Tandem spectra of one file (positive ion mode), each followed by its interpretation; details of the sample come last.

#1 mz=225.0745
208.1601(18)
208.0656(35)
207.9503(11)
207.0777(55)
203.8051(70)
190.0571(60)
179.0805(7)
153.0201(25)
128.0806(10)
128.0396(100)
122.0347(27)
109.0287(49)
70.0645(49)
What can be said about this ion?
By mass alone: 128.0806 C5H10N3O+, 70.0645 C4H8N+. Possible markers: 70.0645 (proline immonium). Retention 2.1 min.

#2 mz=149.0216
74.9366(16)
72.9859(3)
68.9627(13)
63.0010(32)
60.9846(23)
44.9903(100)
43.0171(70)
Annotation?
Ion formula C6H6NaO3+; adduct and structure open. Another ion of the same compound would help confirm this. Much of the strong signal is not assigned to this ion. Retention 2.1 min.

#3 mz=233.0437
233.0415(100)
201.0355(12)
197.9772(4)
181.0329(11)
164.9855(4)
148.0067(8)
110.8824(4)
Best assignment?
Ion formula C5H14O8P+; adduct and structure open. A better scan would help confirm this. Retention 2.1 min.

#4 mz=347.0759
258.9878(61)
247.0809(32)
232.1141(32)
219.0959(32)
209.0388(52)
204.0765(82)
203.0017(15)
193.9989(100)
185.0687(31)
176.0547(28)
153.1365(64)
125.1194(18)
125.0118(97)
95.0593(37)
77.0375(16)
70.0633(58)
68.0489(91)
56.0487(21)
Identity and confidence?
By mass alone: 95.0593 C5H7N2+, 77.0375 C6H5+, 68.0489 C4H6N+, 56.0487 C3H6N+. Retention 2.3 min.

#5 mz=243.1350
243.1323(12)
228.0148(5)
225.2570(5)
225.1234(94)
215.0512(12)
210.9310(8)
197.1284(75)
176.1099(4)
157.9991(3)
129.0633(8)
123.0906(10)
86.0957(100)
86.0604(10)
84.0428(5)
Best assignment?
Ion formula C11H19N2O4+; adduct and structure open. A better scan would help confirm this. Retention 2.3 min.

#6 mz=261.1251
261.1229(100) <precursor>
243.0659(1)
233.1290(6)
232.1824(2)
215.1135(1)
201.1200(2)
199.0037(4)
175.0840(3)
155.0826(3)
147.0428(4) <C9H7O2+>
136.0981(1)
136.0749(31) <C8H10NO+>
130.0305(2)
115.0880(1)
107.0498(13)
98.0583(7)
91.0535(7) <C7H7+>
70.0645(15) <C4H8N+>
Best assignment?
Likely cyclo(tyrosyl-prolyl), O=C1NC(Cc2ccc(O)cc2)C(=O)N2CCCC12 or a close isomer (C14H16N2O3, [M+H]+). Likely class: Carboxylic acids and derivatives. A better scan would help confirm this. Confidence 0.78. Retention 2.3 min.
Possible structures for C14H16N2O3 [M+H]+ (probability): cyclo(tyrosyl-prolyl), O=C1NC(Cc2ccc(O)cc2)C(=O)N2CCCC12: 78% | O=C1NC2CCCN(C2=O)C1Cc1ccc(O)cc1: 5% | other: 17%

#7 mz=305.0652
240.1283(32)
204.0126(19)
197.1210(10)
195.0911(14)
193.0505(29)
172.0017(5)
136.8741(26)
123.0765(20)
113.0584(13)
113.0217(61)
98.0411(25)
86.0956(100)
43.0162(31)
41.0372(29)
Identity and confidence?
By mass alone: 113.0217 C5H5O3+, 86.0956 C5H12N+. Possible markers: 86.0956 (leucine or isoleucine immonium). Retention 2.4 min.

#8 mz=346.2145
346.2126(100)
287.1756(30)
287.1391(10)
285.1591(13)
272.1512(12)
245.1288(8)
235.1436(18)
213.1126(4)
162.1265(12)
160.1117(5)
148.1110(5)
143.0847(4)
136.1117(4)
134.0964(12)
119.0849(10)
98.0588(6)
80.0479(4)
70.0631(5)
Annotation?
By mass alone: 162.1265 C11H16N+, 160.1117 C11H14N+, 148.1110 C10H14N+, 143.0847 C11H11+, 136.1117 C9H14N+, 134.0964 C9H12N+, 119.0849 C9H11+. Retention 2.4 min.

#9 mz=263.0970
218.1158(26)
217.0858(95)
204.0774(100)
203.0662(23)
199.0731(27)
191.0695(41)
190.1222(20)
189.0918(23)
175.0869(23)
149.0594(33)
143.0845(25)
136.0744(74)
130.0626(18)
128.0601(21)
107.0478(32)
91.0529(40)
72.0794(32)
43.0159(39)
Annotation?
By mass alone: 91.0529 C7H7+, 72.0794 C4H10N+. Possible markers: 91.0529 (benzyl or tropylium). Retention 2.4 min.

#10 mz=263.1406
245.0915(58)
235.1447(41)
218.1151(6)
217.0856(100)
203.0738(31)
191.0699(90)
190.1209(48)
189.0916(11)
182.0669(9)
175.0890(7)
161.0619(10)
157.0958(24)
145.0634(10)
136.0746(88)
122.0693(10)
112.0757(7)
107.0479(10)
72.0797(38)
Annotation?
Formula candidates: C14H19N2O3+, score 0.58. If C14H19N2O3+: peaks explained: 218.1151 C13H16NO2+, 217.0856 C13H13O3+, 191.0699 C11H11O3+, 190.1209 C12H16NO+, 157.0958 C7H13N2O2+, 145.0634 C10H9O+, 136.0746 C8H10NO+, 112.0757 C6H10NO+, 107.0479 C7H7O+, 72.0797 C4H10N+. Retention 2.4 min.

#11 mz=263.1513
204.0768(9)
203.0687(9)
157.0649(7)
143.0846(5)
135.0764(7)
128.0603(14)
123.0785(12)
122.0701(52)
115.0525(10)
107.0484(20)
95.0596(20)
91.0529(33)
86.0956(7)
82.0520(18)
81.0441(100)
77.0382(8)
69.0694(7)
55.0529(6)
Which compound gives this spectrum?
Formula candidates: C13H19N4O2+, score 0.17. By mass alone: 115.0525 C9H7+, 95.0596 C5H7N2+, 91.0529 C7H7+, 86.0956 C5H12N+, 81.0441 C4H5N2+, 77.0382 C6H5+, 69.0694 C5H9+, 55.0529 C4H7+. Possible markers: 91.0529 (benzyl or tropylium). Retention 2.5 min.

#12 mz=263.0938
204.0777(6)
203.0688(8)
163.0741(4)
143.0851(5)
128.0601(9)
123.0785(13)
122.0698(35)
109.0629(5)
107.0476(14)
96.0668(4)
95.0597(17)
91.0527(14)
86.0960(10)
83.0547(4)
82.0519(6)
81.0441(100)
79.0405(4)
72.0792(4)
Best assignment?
By mass alone: 143.0851 C11H11+, 122.0698 C6H8N3+, 95.0597 C5H7N2+, 81.0441 C4H5N2+. Retention 2.5 min.

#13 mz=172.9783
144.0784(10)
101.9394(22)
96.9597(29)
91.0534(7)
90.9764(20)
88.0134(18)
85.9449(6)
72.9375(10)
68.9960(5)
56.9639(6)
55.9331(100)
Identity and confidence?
Reads as inorganic or metal-containing ion. Confidence 0.80. Retention 2.5 min.

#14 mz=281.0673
281.0667(29) <precursor>
263.0548(20)
235.0576(39) <C12H11O5+ loss of CH2O2>
219.0652(24)
217.0494(31)
207.0286(31) <C10H7O5+ loss of C3H6O2>
193.0478(46) <C10H9O4+ loss of C3H4O3>
189.0538(18) <C11H9O3+ loss of C2H4O4>
179.0339(100)
163.0381(44) <C9H7O3+>
151.0385(87) <C8H7O3+>
143.0697(13)
127.0373(28) <C6H7O3+>
123.0420(27)
111.0431(36) <C6H7O2+>
83.0119(22) <C4H3O2+>
55.0166(11) <C3H3O+>
43.0171(11) <C2H3O+>
What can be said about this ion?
Likely formula C13H12O7 ([M+H]+, ion C13H13O7+). Confidence 0.92. Retention 2.6 min.

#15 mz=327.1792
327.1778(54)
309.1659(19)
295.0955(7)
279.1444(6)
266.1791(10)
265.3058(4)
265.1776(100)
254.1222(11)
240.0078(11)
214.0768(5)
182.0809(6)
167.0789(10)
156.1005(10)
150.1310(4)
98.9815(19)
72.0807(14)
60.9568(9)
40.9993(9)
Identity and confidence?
Mass differences fit H2O to 309.1659. By mass alone: 72.0807 C4H10N+. Retention 2.7 min.

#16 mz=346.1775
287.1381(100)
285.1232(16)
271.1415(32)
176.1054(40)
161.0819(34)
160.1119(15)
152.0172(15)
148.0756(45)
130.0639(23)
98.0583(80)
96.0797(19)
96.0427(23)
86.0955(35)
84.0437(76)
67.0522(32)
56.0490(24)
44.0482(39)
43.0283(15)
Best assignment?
Formula candidates: C18H24N3O4+, score 0.46. Mass differences fit C2H5NO2 to 271.1415. By mass alone: 160.1119 C11H14N+, 130.0639 C9H8N+, 96.0797 C6H10N+, 86.0955 C5H12N+, 84.0437 C4H6NO+, 56.0490 C3H6N+, 44.0482 C2H6N+. Possible markers: 130.0639 (indole methylene), 86.0955 (leucine or isoleucine immonium), 84.0437 (glutamate or glutamine fragment). Retention 2.8 min.

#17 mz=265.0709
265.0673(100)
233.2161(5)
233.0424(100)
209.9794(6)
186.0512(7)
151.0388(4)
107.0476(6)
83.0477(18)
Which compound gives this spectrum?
Formula candidates: C13H13O6+, score 0.68. Top candidate: [M+H]+ of C13H12O6. If C13H13O6+: peaks explained: 233.0424 C12H9O5+, 107.0476 C7H7O+, 83.0477 C5H7O+. Mass differences fit CH4O to 233.0424. Retention 2.8 min.

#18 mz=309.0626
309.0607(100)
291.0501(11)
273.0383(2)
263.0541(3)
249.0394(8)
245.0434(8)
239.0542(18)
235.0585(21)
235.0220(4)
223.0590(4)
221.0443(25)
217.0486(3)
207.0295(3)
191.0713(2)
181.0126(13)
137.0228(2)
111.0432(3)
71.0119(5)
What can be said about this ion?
Formula candidates: C15H9N4O4+, score 0.12. Mass differences fit CH2O2 to 263.0541, CH2O2 + H2O to 245.0434, C2H2O3 to 235.0585, C3H2O3 to 223.0590. By mass alone: 71.0119 C3H3O2+. Retention 2.9 min.

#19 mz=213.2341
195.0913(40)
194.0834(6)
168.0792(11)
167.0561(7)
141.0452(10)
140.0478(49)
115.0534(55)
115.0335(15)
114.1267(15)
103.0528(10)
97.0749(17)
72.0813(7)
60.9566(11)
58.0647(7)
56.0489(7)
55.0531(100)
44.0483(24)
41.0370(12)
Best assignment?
Best ion formula, uncertain: C13H29N2+. Retention 3.0 min.

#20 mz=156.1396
156.1374(100) <precursor>
141.0206(4)
114.9865(17)
114.1267(47) <C7H16N+ loss of C2H2O>
113.0244(6)
111.9585(5)
98.9912(12)
86.0571(3)
83.0839(9)
70.9960(20)
70.9590(4)
55.0533(35) <C4H7+>
44.0482(27) <C2H6N+>
41.0372(6)
Annotation?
Likely formula C9H17NO ([M+H]+, ion C9H18NO+). Confidence 0.75. Retention 3.0 min.

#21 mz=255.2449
255.2427(100) <precursor>
224.2003(4) <C14H26NO+ loss of CH5N>
213.2324(10)
156.1374(14) <C9H18NO+ loss of C6H13N>
142.1223(1) <C8H16NO+>
114.1267(2) <C7H16N+>
83.0853(1) <C6H11+>
74.0590(1) <C3H8NO+>
55.0529(1) <C4H7+>
44.0482(1) <C2H6N+>
Annotation?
Likely formula C15H30N2O ([M+H]+, ion C15H31N2O+). Confidence 0.71. Retention 3.0 min.

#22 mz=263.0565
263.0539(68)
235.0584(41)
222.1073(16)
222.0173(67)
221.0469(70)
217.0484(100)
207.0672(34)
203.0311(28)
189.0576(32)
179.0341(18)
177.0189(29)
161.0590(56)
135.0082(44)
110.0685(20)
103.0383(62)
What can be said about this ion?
Ion formula C13H11O6+; adduct and structure open. Retention 3.0 min.

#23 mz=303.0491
303.0462(100) <precursor>
275.0539(6)
257.0700(1)
257.0409(30) <C12H10NaO5+ loss of CH2O2>
215.0477(6)
176.8766(2)
165.0877(11)
What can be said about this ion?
Best ion formula, uncertain: C13H12NaO7+. Another ion of the same compound would help confirm this. Confidence 0.70. Retention 3.0 min.

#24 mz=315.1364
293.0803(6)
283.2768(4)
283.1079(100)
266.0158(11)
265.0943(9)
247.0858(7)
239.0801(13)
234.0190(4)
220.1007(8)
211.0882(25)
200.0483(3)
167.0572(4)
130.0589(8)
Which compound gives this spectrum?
Ion formula C17H19N2O4+; adduct and structure open. A better scan would help confirm this. Retention 3.1 min.

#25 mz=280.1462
183.0898(97) <C12H11N2+ loss of C5H7NO>
164.9857(29)
164.0924(39)
163.0866(93)
148.0714(29)
135.0881(28)
130.0638(84) <C9H8N+>
122.0469(47) <C6H6N2O+•>
118.0635(90) <C8H8N+>
117.0583(31)
109.0381(60) <C5H5N2O+>
93.0669(31)
81.0680(47)
80.0485(62) <C5H6N+>
72.9372(28)
55.0526(60)
54.0336(100) <C3H4N+>
41.0371(35)
Which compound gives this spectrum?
Likely formula C17H17N3O ([M+H]+, ion C17H18N3O+). Confidence 0.88. Retention 3.2 min.

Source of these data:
Organism or sample type: Aspergillus parvulus
Mass spectrometer: 6545 Q-TOF LC/MS
Run details: setting: agar plate screening; medium: potato dextrose agar; strain: IBT 22039
Study: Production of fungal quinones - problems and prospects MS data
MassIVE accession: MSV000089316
